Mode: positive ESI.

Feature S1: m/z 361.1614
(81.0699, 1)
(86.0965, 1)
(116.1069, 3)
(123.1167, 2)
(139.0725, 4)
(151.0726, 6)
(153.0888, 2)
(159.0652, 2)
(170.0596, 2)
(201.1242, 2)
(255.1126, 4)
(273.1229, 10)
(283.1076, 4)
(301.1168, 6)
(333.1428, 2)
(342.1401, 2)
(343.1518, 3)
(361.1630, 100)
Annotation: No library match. No confident formula. Precursor loses H2O to 343.1518. Low-mass fragments fit 159.0652 C7H11O4+, 123.1167 C9H15+, 116.1069 C6H14NO+, 86.0965 C5H12N+, 81.0699 C6H9+. Retention 3.1 min.

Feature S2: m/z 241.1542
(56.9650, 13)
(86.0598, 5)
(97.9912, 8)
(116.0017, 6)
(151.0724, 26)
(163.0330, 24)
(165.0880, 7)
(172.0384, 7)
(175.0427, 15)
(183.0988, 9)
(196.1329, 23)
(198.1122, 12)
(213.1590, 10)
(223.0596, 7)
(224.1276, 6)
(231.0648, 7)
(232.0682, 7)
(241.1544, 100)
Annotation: Ion formula C12H21N2O3+; adduct and structure open. This scan alone may not settle the call. Retention 2.9 min.

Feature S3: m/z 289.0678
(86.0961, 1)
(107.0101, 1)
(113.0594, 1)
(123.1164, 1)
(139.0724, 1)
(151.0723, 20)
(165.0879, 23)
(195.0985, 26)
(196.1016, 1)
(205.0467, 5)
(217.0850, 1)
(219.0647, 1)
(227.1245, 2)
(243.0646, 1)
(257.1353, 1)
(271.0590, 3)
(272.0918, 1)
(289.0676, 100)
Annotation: Ion formula C13H14NaO6+; adduct and structure open. This ion alone may not settle the call. Retention 3.0 min.

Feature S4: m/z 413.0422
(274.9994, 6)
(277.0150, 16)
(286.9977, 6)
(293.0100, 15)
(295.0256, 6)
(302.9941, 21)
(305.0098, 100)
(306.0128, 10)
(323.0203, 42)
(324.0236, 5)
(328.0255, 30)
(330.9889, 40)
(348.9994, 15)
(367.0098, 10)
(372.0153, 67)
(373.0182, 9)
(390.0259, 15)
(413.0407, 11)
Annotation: Likely iron adduct ion: FeC18H17N2O6+. Retention 2.9 min.

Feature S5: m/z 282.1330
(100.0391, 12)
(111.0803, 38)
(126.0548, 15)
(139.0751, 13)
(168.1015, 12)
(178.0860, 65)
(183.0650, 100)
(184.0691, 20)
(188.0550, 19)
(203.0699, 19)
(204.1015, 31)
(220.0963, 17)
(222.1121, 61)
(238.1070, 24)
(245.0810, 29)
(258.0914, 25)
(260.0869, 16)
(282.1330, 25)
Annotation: Likely formula C14H19NO5 ([M+H]+, ion C14H20NO5+). Retention 3.1 min.
Assigned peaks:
  282.1330 = precursor
  238.1070 = C12H16NO4+ loss of C2H4O
  222.1121 = C12H16NO3+ loss of C2H4O2
  220.0963 = C12H14NO3+ loss of C2H6O2
  204.1015 = C12H14NO2+ loss of C2H6O3
  203.0699 = C12H11O3+ loss of C2H9NO2
  188.0550 = C7H10NO5+ loss of C7H10
  183.0650 = C9H11O4+ loss of C5H9NO
  178.0860 = C10H12NO2+
  168.1015 = C9H14NO2+
  139.0751 = C8H11O2+
  126.0548 = C6H8NO2+
  111.0803 = C7H11O+
  100.0391 = C4H6NO2+

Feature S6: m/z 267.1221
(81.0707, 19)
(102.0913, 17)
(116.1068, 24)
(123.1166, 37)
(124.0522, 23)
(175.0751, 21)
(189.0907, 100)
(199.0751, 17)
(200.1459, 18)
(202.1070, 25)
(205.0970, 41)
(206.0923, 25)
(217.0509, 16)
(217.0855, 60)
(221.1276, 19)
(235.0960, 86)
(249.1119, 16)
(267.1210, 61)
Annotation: Likely formula C14H18O5 ([M+H]+, ion C14H19O5+). Retention 3.1 min.
Assigned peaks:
  267.1210 = precursor
  249.1119 = C14H17O4+ loss of H2O
  235.0960 = C13H15O4+ loss of CH4O
  217.0855 = C13H13O3+ loss of CH6O2
  199.0751 = C13H11O2+ loss of CH8O3
  189.0907 = C12H13O2+ loss of C2H6O3
  175.0751 = C11H11O2+ loss of C3H8O3
  124.0522 = C7H8O2+•
  123.1166 = C9H15+
  81.0707 = C6H9+

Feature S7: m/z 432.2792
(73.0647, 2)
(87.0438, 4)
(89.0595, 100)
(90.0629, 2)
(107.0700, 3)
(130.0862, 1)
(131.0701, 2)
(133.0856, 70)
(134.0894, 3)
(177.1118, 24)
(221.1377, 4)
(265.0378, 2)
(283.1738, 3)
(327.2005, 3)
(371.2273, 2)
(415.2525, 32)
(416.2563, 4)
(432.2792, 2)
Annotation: [M+NH4]+ of C18H38O10, probably Nonaethylene glycol, OCCOCCOCCOCCOCCOCCOCCOCCOCCO. Retention 2.9 min.
Assigned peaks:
  432.2792 = precursor
  415.2525 = C18H39O10+ loss of NH3
  177.1118 = C8H17O4+ (*CCOCCOCCOCCO)
  133.0856 = C6H13O3+ (*CCOCCOCCO)
  89.0595 = C4H9O2+ (*CCOCCO)
  87.0438 = C4H7O2+
Ranked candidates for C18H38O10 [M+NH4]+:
  Nonaethylene glycol, OCCOCCOCCOCCOCCOCCOCCOCCOCCO (0.88)
  not listed (0.12)

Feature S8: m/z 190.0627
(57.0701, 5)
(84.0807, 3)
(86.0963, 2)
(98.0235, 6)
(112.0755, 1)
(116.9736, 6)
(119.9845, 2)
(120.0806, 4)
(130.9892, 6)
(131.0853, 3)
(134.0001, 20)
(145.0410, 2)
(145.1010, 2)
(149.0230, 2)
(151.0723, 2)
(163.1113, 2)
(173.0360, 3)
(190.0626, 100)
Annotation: Likely formula C8H12ClNO2 ([M+H]+, ion C8H13ClNO2+). Retention 2.9 min.
Assigned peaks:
  190.0626 = precursor
  173.0360 = C8H10ClO2+ loss of NH3
  145.0410 = C7H10ClO+ loss of CH3NO
  134.0001 = C4H5ClNO2+ loss of C4H8
  130.9892 = C5H4ClO2+ loss of C3H9N
  120.0806 = C8H10N+ loss of H3ClO2
  119.9845 = C3H3ClNO2+ loss of C5H10
  116.9736 = C4H2ClO2+ loss of C4H11N
  112.0755 = C6H10NO+ loss of C2H3ClO
  98.0235 = C4H4NO2+ loss of C4H9Cl
  86.0963 = C5H12N+
  84.0807 = C5H10N+
  57.0701 = C4H9+

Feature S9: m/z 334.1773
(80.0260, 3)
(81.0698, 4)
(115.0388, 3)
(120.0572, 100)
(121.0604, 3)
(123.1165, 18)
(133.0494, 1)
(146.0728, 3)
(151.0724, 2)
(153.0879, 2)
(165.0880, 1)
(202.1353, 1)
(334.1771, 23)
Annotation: Likely formula C16H28ClNO4 ([M+H]+, ion C16H29ClNO4+). Retention 2.9 min.
Assigned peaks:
  334.1771 = precursor
  123.1165 = C9H15+
  120.0572 = C5H11ClN+
  81.0698 = C6H9+
Ranked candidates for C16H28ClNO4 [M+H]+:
  CC1(C)CC(OC(=O)CCCC(=O)O)CC(C)(C)N1CCCl (in silico) (0.14)
  not listed (0.86)

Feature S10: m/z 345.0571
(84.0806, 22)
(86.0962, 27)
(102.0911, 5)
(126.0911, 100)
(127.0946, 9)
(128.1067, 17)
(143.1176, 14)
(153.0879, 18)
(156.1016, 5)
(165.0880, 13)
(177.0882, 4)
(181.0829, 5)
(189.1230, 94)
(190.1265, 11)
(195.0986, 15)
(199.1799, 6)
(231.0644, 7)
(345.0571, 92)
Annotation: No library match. No confident formula. Low-mass fragments fit 143.1176 C7H15N2O+, 128.1067 C7H14NO+, 126.0911 C7H12NO+, 86.0962 C5H12N+, 84.0806 C5H10N+. Retention 2.9 min.

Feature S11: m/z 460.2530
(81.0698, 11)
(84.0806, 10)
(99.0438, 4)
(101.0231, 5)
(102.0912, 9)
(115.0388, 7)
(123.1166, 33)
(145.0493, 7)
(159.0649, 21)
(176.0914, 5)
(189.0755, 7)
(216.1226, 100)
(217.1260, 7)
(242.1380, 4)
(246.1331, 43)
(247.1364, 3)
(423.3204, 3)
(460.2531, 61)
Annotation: Best ion formula, uncertain: C22H38NO9+. Retention 2.9 min.
Assigned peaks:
  460.2531 = precursor
  246.1331 = C11H20NO5+
  242.1380 = C12H20NO4+
  216.1226 = C10H18NO4+
  189.0755 = C8H13O5+
  176.0914 = C7H14NO4+
  159.0649 = C7H11O4+
  145.0493 = C6H9O4+
  123.1166 = C9H15+
  115.0388 = C5H7O3+
  102.0912 = C5H12NO+
  101.0231 = C4H5O3+
  99.0438 = C5H7O2+
  84.0806 = C5H10N+
  81.0698 = C6H9+

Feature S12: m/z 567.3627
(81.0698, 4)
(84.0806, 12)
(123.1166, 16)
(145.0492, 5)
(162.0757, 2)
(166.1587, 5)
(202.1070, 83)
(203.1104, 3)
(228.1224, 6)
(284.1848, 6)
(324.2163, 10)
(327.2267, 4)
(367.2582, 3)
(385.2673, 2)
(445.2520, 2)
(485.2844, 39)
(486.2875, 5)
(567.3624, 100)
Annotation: Likely formula C30H50N2O8 ([M+H]+, ion C30H51N2O8+). Retention 3.0 min.
Assigned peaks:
  567.3624 = precursor
  485.2844 = C24H41N2O8+ loss of C6H10
  367.2582 = C20H35N2O4+
  327.2267 = C17H31N2O4+
  324.2163 = C18H30NO4+
  284.1848 = C15H26NO4+
  228.1224 = C11H18NO4+
  202.1070 = C9H16NO4+
  166.1587 = C11H20N+
  145.0492 = C6H9O4+
  123.1166 = C9H15+
  84.0806 = C5H10N+
  81.0698 = C6H9+

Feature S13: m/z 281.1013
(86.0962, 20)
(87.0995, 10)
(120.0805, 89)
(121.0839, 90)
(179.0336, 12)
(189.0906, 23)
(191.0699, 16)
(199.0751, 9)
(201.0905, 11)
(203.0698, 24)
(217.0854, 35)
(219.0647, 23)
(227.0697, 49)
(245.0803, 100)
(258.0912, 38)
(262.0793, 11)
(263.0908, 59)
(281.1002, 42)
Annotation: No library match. No confident formula. Precursor loses H2O to 263.0908, 2 H2O to 245.0803, 3 H2O to 227.0697, CH2O2 + H2O to 217.0854. Low-mass fragments fit 120.0805 C8H10N+, 86.0962 C5H12N+. Retention 2.9 min.

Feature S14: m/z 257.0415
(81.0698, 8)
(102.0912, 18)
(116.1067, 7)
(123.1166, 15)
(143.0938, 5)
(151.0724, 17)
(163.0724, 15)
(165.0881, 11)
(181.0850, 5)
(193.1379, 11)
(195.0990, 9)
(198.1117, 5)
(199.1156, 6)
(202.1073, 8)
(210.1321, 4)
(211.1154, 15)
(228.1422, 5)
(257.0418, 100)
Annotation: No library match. No confident formula. Retention 3.0 min.

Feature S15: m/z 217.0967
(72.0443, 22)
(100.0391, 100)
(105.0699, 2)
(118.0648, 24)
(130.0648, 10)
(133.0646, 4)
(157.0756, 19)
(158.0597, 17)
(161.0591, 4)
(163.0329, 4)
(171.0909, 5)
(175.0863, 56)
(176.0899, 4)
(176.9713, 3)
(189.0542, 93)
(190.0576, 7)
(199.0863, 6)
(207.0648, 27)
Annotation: [M+H]+ of C12H12N2O2, probably N-Acetyl-beta-oxotryptamine, CC(=O)NCC(=O)c1c[nH]c2ccccc12. Likely class: Indoles and derivatives. Retention 3.0 min.
Assigned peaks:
  199.0863 = C12H11N2O+ loss of H2O
  175.0863 = C10H11N2O+ loss of C2H2O
  171.0909 = C11H11N2+ loss of CH2O2
  161.0591 = C10H9O2+ loss of C2H4N2
  158.0597 = C10H8NO+ (*CC(=O)c1c[nH]c2ccccc12)
  157.0756 = C10H9N2+ loss of C2H4O2
  130.0648 = C9H8N+ indolylmethyl (quinolinium)
  118.0648 = C8H8N+ (*c1c[nH]c2ccccc12)
  100.0391 = C4H6NO2+ (*C(=O)CNC(C)=O)
  72.0443 = C3H6NO+
Ranked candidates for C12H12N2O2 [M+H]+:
  N-Acetyl-beta-oxotryptamine, CC(=O)NCC(=O)c1c[nH]c2ccccc12 (0.70)
  N-[(1S)-1-(1H-indol-3-yl)-2-oxoethyl]acetamide, CC(=O)NC(C=O)c1c[nH]c2ccccc12 (0.04)
  not listed (0.26)

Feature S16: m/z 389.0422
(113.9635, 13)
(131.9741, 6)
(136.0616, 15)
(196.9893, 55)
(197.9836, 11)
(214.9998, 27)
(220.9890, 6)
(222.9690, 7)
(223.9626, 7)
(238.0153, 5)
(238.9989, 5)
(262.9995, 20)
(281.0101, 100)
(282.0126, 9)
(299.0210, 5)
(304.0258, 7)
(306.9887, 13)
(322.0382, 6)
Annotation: Likely iron adduct ion: FeC16H17N2O6+. Retention 2.8 min.

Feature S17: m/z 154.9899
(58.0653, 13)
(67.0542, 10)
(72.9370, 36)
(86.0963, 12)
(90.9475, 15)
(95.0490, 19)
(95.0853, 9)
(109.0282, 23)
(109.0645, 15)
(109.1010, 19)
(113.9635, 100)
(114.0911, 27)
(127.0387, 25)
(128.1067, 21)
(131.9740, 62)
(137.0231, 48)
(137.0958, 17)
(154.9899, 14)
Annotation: Likely iron adduct ion: FeC4H7N2O+. Retention 3.0 min.

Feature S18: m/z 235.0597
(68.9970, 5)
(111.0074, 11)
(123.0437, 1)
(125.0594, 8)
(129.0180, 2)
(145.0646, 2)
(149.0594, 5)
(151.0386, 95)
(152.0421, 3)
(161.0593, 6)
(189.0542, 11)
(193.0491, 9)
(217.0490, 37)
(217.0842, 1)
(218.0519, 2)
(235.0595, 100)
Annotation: Likely formula C12H10O5 ([M+H]+, ion C12H11O5+). Retention 3.0 min.
Assigned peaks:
  235.0595 = precursor
  217.0490 = C12H9O4+ loss of H2O
  193.0491 = C10H9O4+ loss of C2H2O
  189.0542 = C11H9O3+ loss of CH2O2
  161.0593 = C10H9O2+ loss of C2H2O3
  151.0386 = C8H7O3+ loss of C4H4O2
  149.0594 = C9H9O2+ loss of C3H2O3
  111.0074 = C5H3O3+
  68.9970 = C3HO2+
Ranked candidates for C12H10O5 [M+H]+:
  6-(2,4-dihydroxy-6-methylphenyl)-4-hydroxypyran-2-one, Cc1cc(O)cc(O)c1-c1cc(O)cc(=O)o1 (0.37)
  3-acetyl-4,7-dihydroxy-5-methylchromen-2-one, CC(=O)c1c(O)c2c(C)cc(O)cc2oc1=O (0.12)
  6-[(3,5-dihydroxyphenyl)methyl]-4-hydroxypyran-2-one, O=c1cc(O)cc(Cc2cc(O)cc(O)c2)o1 (0.03)
  not listed (0.48)

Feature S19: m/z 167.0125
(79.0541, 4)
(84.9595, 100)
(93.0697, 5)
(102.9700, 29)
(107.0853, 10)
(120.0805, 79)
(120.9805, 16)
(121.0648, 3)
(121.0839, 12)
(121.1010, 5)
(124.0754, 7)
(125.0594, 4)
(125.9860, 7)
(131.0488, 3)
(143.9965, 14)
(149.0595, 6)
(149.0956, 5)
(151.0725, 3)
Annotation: Likely calcium adduct ion: CaC5H7N2O2+. This scan alone may not settle the call. Retention 2.9 min.

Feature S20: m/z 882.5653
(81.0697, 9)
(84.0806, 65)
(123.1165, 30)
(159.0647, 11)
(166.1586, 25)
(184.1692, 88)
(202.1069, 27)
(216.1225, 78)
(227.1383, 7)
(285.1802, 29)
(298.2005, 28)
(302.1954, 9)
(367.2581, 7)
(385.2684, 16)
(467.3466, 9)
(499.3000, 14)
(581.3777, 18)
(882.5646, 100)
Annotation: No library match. No confident formula. Low-mass fragments fit 166.1586 C11H20N+, 123.1165 C9H15+, 84.0806 C5H10N+, 81.0697 C6H9+. Retention 3.0 min.

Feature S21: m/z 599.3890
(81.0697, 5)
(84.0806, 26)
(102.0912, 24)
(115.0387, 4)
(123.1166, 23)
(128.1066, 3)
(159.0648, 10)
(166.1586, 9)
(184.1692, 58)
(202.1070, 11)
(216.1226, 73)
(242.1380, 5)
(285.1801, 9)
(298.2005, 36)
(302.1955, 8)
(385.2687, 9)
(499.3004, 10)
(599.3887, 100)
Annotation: Best ion formula, uncertain: C31H55N2O9+. Retention 2.9 min.
Assigned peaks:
  599.3887 = precursor
  499.3004 = C25H43N2O8+
  385.2687 = C20H37N2O5+
  302.1955 = C15H28NO5+
  298.2005 = C16H28NO4+
  285.1801 = C14H25N2O4+
  242.1380 = C12H20NO4+
  216.1226 = C10H18NO4+
  202.1070 = C9H16NO4+
  184.1692 = C11H22NO+
  166.1586 = C11H20N+
  159.0648 = C7H11O4+
  128.1066 = C7H14NO+
  123.1166 = C9H15+
  115.0387 = C5H7O3+
  102.0912 = C5H12NO+
  84.0806 = C5H10N+
  81.0697 = C6H9+

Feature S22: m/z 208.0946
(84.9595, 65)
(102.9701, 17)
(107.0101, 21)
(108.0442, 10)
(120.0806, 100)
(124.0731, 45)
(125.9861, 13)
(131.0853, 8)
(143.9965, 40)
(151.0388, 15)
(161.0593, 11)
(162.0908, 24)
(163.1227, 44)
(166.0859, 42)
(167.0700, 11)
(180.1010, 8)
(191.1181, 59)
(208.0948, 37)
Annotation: Best ion formula, uncertain: C9H15NNaO3+. This spectrum alone may not be enough to confirm it. Retention 3.0 min.

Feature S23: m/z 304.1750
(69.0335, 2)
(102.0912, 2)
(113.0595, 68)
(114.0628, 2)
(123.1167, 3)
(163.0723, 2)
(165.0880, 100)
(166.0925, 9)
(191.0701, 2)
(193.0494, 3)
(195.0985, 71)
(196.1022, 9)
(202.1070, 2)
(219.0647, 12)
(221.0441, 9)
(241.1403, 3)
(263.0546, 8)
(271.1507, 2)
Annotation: Best ion formula, uncertain: C14H26NO6+. Much of the strong signal is not assigned to this ion. Retention 3.0 min.

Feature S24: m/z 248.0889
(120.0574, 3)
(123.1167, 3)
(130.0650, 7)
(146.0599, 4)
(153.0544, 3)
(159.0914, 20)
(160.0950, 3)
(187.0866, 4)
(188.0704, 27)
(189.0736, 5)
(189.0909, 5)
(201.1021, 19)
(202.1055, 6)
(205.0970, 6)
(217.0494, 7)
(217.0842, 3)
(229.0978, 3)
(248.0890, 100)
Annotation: Ion formula C11H15NNaO4+; adduct and structure open. This ion alone may not settle the call. Retention 3.1 min.

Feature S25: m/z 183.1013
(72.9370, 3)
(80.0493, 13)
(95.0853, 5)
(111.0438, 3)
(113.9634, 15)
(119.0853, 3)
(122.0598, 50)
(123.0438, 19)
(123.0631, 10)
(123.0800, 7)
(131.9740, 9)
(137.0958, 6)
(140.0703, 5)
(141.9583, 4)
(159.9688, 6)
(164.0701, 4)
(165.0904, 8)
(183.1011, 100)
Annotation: Likely formula C10H14O3 ([M+H]+, ion C10H15O3+). Retention 3.0 min.

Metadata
Source: Alternaria
MS platform: Q Exactive
Sample: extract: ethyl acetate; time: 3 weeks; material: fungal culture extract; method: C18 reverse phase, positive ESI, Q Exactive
Title: Chemical and Genetic Fungal Diversity
Repository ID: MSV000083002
